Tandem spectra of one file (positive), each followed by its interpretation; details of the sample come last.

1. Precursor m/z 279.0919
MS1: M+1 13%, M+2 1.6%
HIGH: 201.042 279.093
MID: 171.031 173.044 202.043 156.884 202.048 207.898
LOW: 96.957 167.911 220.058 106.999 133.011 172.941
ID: [M+H]+ of C18H15OP; best candidate, uncertain: Triphenylphosphine oxide, O=P(c1ccccc1)(c1ccccc1)c1ccccc1. Some main peaks are unassigned, so the spectrum may be mixed. RT = 14.9 min Collision energy 15.

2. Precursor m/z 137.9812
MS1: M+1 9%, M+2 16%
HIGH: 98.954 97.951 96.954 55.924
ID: Likely inorganic or metal-containing ion. A better scan would help confirm this. Confidence 0.78. RT = 15.0 min Collision energy 15.

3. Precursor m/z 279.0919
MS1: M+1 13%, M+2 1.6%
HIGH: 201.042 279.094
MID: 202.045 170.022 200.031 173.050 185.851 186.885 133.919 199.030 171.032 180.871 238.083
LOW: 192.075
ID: Composition C18H16OP+; not identified further. Some main peaks are unassigned, so the spectrum may be mixed. RT = 15.0 min Collision energy 15.

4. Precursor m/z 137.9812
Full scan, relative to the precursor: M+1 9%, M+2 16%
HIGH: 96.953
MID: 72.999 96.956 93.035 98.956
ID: Likely inorganic or metal-containing ion. A better scan would help confirm this. Confidence 0.78. RT = 14.9 min Collision energy 15.

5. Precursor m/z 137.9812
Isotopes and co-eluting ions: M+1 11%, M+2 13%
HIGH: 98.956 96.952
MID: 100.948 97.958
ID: Likely inorganic or metal-containing ion. A better scan would help confirm this. Confidence 0.78. RT = 15.0 min Collision energy 15.

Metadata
Acquired on: Waters SYNAPT G2-S
